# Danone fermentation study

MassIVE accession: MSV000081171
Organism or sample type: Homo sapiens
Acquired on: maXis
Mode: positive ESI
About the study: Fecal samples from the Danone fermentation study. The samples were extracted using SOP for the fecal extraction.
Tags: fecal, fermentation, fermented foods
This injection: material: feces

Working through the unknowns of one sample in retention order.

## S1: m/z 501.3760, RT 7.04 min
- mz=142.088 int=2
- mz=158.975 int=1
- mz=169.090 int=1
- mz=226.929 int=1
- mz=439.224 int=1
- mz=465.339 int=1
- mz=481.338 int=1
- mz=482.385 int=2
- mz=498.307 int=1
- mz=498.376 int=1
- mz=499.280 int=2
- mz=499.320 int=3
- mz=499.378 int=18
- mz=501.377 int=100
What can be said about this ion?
Tentative composition C26H54NaO7+. Another ion of the same compound would help confirm this.

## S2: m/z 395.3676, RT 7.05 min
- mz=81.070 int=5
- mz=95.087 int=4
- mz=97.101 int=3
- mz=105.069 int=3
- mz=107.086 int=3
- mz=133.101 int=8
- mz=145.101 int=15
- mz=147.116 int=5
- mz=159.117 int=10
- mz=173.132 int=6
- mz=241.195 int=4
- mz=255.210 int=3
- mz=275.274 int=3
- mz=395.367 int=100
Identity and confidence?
Tentative composition C29H47+. Likely class: Steroids and steroid derivatives. Estimated probability 0.88.
Peaks:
  m/z 395.367 C29H47+ precursor
  m/z 275.274 C20H35+
  m/z 255.210 C19H27+
  m/z 241.195 C18H25+
  m/z 173.132 C13H17+
  m/z 159.117 C12H15+
  m/z 147.116 C11H15+
  m/z 145.101 C11H13+
  m/z 133.101 C10H13+
  m/z 107.086 C8H11+
  m/z 105.069 C8H9+
  m/z 97.101 C7H13+
  m/z 81.070 C6H9+
Candidates, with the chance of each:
  Ikshusterol, CCC(CCC(C)C1CCC2C3C(O)C=C4CC(O)CCC4(C)C3CCC12C)C(C)C as [M+H-2H2O]+ 0.19
  Stigmast-4-ene-3,6-diol, CCC(CCC(C)C1CCC2C3CC(O)C4=CC(O)CCC4(C)C3CCC12C)C(C)C as [M+H-2H2O]+ 0.04
  CCC(CCC(C)C1CCC2C3C=CC4=CC=CCC4(C)C3CCC12C)C(C)C as [M+H]+ 0.04
  not listed 0.73

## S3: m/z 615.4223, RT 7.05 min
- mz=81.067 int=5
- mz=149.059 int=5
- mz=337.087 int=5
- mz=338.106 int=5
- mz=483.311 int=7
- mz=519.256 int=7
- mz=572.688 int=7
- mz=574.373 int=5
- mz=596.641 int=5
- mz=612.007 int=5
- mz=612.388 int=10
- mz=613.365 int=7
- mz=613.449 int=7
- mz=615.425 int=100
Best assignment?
Tentative composition C35H60NaO7+. A better scan would help confirm this.

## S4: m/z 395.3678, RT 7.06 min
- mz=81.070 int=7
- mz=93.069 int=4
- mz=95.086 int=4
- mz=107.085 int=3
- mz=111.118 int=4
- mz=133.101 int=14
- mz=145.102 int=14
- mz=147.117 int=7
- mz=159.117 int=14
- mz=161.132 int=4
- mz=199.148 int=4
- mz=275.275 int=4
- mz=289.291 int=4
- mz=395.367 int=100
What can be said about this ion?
Tentative composition C29H47+. Likely class: Steroids and steroid derivatives. Estimated probability 0.88.
Peaks:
  m/z 395.367 C29H47+ precursor
  m/z 199.148 C15H19+
  m/z 161.132 C12H17+
  m/z 159.117 C12H15+
  m/z 147.117 C11H15+
  m/z 145.102 C11H13+
  m/z 133.101 C10H13+
  m/z 107.085 C8H11+
  m/z 95.086 C7H11+
  m/z 93.069 C7H9+
  m/z 81.070 C6H9+
Candidates, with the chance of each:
  Ikshusterol, CCC(CCC(C)C1CCC2C3C(O)C=C4CC(O)CCC4(C)C3CCC12C)C(C)C as [M+H-2H2O]+ 0.19
  Stigmast-4-ene-3,6-diol, CCC(CCC(C)C1CCC2C3CC(O)C4=CC(O)CCC4(C)C3CCC12C)C(C)C as [M+H-2H2O]+ 0.04
  CCC(CCC(C)C1CCC2C3C=CC4=CC=CCC4(C)C3CCC12C)C(C)C as [M+H]+ 0.04
  not listed 0.73

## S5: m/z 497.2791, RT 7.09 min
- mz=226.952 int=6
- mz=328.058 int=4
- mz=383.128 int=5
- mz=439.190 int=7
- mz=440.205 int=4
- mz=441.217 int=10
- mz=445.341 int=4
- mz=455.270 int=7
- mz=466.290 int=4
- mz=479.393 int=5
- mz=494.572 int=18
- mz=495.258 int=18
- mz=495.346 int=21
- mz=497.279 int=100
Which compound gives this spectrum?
Tentative composition C28H43NaO4P+. Another ion of the same compound would help confirm this.

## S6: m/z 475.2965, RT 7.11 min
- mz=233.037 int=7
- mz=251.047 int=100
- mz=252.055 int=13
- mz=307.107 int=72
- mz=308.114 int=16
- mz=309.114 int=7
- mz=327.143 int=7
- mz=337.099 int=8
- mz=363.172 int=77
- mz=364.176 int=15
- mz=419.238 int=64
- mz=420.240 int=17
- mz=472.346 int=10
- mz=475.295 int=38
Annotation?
[M+H]+ of C28H43O4P; best candidate, uncertain: bis(2,4-ditert-butylphenyl) hydrogen phosphate, CC(C)(C)c1ccc(OP(=O)(O)Oc2ccc(C(C)(C)C)cc2C(C)(C)C)c(C(C)(C)C)c1. A better scan would help confirm this. Estimated probability 0.53.
Peaks:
  m/z 475.295 C28H44O4P+ precursor
  m/z 363.172 C20H28O4P+
  m/z 252.055 C12H13O4P+•
  m/z 251.047 C12H12O4P+
Candidates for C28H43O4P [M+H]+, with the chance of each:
  bis(2,4-ditert-butylphenyl) hydrogen phosphate, CC(C)(C)c1ccc(OP(=O)(O)Oc2ccc(C(C)(C)C)cc2C(C)(C)C)c(C(C)(C)C)c1 0.53
  bis(3,5-ditert-butylphenyl) hydrogen phosphate, CC(C)(C)c1cc(OP(=O)(O)Oc2cc(C(C)(C)C)cc(C(C)(C)C)c2)cc(C(C)(C)C)c1 0.03
  not listed 0.44

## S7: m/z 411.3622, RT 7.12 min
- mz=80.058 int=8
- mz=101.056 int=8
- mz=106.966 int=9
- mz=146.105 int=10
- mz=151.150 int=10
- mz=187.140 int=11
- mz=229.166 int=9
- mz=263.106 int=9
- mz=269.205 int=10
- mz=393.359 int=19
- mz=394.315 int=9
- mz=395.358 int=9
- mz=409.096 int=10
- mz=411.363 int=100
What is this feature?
Tentative composition C29H47O+. A better scan would help confirm this.

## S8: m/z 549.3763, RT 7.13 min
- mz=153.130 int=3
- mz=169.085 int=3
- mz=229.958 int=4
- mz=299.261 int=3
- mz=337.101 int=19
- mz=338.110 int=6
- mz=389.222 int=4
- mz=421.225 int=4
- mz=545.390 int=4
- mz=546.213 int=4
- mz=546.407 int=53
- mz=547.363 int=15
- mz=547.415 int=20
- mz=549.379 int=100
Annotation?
Tentative composition C32H53O7+. A better scan would help confirm this.

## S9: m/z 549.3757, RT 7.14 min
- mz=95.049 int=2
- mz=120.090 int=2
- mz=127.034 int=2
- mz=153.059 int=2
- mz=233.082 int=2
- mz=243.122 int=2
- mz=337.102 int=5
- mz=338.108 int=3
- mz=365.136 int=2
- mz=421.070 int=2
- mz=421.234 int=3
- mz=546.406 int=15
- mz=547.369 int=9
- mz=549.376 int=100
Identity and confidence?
Tentative composition C32H53O7+. A better scan would help confirm this.

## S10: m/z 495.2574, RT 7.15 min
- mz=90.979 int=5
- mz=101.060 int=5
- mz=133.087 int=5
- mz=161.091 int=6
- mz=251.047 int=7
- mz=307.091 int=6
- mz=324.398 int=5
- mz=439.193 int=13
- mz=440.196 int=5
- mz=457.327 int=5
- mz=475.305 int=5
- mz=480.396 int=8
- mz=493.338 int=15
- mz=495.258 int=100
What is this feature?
Tentative composition C26H39O9+. The call may need more than this one scan.

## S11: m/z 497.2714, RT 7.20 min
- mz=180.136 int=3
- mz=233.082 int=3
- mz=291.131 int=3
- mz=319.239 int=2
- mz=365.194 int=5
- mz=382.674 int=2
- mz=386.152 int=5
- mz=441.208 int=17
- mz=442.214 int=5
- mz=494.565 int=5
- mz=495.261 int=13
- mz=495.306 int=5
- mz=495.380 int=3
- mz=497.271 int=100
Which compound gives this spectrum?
Tentative composition C28H42NaO4S+. A better scan would help confirm this.

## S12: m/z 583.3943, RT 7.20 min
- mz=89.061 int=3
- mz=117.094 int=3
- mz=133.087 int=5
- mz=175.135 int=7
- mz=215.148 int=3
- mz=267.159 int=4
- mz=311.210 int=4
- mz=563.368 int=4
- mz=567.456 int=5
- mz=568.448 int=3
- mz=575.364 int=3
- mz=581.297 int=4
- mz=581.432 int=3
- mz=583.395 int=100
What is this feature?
Tentative composition C34H56NaO6+. Another ion of the same compound would help confirm this.

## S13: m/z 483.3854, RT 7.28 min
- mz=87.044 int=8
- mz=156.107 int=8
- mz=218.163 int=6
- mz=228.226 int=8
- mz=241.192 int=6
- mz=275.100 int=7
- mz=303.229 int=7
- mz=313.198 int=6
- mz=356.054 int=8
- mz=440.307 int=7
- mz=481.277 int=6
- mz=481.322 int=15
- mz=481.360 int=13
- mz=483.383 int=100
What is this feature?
Tentative composition C32H51O3+. A better scan would help confirm this.

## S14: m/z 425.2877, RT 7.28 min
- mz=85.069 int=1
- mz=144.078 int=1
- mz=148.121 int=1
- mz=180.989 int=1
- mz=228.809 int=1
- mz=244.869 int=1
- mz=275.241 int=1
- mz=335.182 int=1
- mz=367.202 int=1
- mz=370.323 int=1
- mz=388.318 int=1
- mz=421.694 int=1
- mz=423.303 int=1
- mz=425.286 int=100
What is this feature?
Tentative composition C22H42NaO6+. A better scan would help confirm this.

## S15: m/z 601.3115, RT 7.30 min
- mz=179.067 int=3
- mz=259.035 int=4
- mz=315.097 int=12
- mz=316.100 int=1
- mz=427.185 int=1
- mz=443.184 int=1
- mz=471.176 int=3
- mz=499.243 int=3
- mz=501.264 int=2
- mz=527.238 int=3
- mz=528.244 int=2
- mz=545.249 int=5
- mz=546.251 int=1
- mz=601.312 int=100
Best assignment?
C28H51NaO10P+; most likely C28H51O10P as [M+Na]+. No structure assigned. Estimated probability 0.84.
Peaks:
  m/z 601.312 C28H51NaO10P+ precursor
  m/z 545.249 C24H43NaO10P+ (loss of C4H8)
  m/z 528.244 C24H42NaO9P+•
  m/z 527.238 C24H41NaO9P+ (loss of C4H10O)
  m/z 499.243 C23H41NaO8P+
  m/z 471.176 C20H33NaO9P+
  m/z 427.185 C19H33NaO7P+
  m/z 315.097 C12H21NaO6P+
  m/z 179.067 C8H12NaO3+
